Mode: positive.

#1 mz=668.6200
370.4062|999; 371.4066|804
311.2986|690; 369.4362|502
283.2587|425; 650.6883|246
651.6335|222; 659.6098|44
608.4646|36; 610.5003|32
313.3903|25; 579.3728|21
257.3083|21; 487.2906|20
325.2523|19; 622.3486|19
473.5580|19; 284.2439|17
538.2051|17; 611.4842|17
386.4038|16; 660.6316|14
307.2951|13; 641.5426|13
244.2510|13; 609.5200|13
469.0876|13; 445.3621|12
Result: Tentative composition C41H82NO5+. tR 1721 s.

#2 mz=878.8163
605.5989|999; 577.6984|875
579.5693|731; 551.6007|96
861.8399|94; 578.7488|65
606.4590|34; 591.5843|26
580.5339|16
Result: Tentative composition C55H108NO6+. tR 1723 s.

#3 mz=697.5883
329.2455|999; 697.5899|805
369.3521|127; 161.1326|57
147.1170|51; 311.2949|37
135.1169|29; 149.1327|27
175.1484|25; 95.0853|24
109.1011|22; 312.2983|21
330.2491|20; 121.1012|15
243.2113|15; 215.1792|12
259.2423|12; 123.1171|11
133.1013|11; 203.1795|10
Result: C47H78NaO2+; most likely C47H78O2 as [M+Na]+. No structure assigned. tR 1723 s.
Assigned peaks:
- 697.5899 = precursor
- 369.3521 = C27H45+
- 329.2455 = C20H34NaO2+
- 161.1326 = C12H17+
- 147.1170 = C11H15+

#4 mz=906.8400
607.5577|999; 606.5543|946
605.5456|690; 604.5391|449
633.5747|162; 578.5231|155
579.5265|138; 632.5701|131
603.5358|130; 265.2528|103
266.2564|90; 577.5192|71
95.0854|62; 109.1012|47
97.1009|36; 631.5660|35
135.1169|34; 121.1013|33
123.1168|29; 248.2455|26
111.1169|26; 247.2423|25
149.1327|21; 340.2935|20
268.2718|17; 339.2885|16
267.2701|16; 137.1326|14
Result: Composition C57H110NO6+; not identified further. What was isolated is the M+2 isotope of that ion. tR 1724 s.

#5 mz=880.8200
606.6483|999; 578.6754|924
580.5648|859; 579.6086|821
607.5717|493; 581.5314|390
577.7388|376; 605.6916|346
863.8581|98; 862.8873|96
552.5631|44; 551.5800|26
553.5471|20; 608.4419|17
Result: Tentative composition C55H108NO6+. What was isolated is the M+2 isotope of that ion. tR 1725 s.

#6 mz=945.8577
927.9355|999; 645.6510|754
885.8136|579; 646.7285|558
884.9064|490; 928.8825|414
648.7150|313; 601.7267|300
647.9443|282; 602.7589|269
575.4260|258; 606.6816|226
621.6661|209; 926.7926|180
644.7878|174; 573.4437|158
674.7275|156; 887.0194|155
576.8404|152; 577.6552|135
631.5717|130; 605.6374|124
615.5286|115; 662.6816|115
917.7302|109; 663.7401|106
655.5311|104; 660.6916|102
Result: Tentative composition C59H113N2O6+. This ion alone may not settle the call. tR 1727 s.

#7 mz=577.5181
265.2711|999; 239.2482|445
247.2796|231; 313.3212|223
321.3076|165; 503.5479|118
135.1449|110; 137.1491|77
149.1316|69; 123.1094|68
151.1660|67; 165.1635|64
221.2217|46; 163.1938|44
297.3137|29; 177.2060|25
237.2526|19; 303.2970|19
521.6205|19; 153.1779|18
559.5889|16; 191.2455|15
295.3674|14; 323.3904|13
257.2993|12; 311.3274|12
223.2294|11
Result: Composition C37H69O4+; not identified further. This scan alone may not settle the call. Some main peaks are unassigned, so the spectrum may be mixed. tR 1728 s.

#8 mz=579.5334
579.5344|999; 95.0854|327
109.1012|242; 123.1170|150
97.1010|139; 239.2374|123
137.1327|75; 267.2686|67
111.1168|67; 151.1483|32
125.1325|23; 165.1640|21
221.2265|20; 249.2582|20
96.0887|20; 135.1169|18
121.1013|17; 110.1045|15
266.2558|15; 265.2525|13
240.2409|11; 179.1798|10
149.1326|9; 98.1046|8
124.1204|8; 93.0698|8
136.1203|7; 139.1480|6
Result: Tentative composition C37H71O4+. tR 1728 s.
Assigned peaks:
- 579.5344 = precursor
- 267.2686 = C18H35O+
- 265.2525 = C18H33O+
- 249.2582 = C18H33+
- 239.2374 = C16H31O+
- 221.2265 = C16H29+
- 165.1640 = C12H21+
- 151.1483 = C11H19+
- 137.1327 = C10H17+
- 135.1169 = C10H15+
- 125.1325 = C9H17+
- 123.1170 = C9H15+
- 121.1013 = C9H13+
- 111.1168 = C8H15+
- 109.1012 = C8H13+
- 97.1010 = C7H13+
- 95.0854 = C7H11+

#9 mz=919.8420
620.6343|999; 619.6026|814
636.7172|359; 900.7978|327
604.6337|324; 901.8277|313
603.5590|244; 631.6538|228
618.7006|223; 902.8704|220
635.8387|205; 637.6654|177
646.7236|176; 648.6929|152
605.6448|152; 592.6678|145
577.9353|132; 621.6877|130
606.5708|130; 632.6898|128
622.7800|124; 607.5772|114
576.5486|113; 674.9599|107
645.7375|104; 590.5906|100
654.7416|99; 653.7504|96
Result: Tentative composition C57H111N2O6+. This ion alone may not settle the call. tR 1729 s.

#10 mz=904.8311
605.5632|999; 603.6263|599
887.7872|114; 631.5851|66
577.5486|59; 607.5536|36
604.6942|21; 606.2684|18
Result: Tentative composition C57H110NO6+. tR 1731 s.

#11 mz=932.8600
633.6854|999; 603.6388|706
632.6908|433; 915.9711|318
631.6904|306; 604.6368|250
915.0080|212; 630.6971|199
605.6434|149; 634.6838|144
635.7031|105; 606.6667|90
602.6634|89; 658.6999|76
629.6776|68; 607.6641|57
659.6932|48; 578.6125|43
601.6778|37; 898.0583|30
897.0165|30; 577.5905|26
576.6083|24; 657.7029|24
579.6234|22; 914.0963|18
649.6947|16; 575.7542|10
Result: Composition C59H114NO6+; not identified further. This scan alone may not settle the call. tR 1733 s.

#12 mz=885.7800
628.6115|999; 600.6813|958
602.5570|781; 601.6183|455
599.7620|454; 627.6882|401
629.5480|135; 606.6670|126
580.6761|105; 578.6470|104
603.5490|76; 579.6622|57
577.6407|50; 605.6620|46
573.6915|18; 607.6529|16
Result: Tentative composition C55H104NaO6+. What was isolated is the M+2 isotope of that ion. tR 1733 s.

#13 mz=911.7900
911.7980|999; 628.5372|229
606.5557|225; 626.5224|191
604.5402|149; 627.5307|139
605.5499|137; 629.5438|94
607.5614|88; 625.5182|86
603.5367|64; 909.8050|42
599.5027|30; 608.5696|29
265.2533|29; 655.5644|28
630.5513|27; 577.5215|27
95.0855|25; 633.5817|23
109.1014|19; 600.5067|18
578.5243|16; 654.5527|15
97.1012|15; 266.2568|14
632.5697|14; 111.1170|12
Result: Tentative composition C57H106NaO6+. What was isolated is the M+2 isotope of that ion. tR 1733 s.

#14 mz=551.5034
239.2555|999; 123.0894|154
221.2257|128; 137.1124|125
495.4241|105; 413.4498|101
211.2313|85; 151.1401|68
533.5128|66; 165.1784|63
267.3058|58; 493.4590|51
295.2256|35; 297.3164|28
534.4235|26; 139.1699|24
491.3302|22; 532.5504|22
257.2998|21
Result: Composition C35H67O4+; not identified further. This scan alone may not settle the call. tR 1734 s.

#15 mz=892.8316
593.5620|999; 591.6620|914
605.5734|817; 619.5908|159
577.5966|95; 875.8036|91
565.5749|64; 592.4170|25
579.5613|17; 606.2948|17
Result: Tentative composition C56H110NO6+. tR 1738 s.

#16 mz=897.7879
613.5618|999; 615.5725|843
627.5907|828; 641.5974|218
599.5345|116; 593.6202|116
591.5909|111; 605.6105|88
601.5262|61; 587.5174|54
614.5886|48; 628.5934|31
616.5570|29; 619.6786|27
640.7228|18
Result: Tentative composition C56H106NaO6+. This scan alone may not settle the call. tR 1743 s.
Assigned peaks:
- 627.5907 = C39H79O5+
- 615.5725 = C41H75O3+

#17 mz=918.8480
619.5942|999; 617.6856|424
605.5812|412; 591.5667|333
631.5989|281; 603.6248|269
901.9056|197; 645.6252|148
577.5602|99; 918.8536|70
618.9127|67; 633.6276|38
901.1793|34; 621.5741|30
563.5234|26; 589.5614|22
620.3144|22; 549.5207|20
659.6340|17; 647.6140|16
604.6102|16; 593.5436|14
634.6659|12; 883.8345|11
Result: Tentative composition C58H112NO6+. tR 1746 s.

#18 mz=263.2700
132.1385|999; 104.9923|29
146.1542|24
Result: Tentative composition C14H35N2O2+. tR 1752 s.
Assigned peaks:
- 132.1385 = C7H18NO+

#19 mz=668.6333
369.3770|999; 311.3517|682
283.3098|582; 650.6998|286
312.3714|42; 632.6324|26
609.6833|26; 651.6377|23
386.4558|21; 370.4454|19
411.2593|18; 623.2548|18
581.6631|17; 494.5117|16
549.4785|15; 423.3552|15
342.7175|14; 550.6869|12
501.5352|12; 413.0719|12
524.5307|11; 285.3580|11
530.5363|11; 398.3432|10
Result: Composition C45H82NO2+; not identified further. This scan alone may not settle the call. Some main peaks are unassigned, so the spectrum may be mixed. tR 1756 s.

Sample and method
Sample origin: Homo sapiens
Mass spectrometer: LTQ Velos ETD
Sample metadata: clinical group: reference population, no known metabolic disease; method: LC-MS/MS lipidomics positive mode; material: blood plasma
Data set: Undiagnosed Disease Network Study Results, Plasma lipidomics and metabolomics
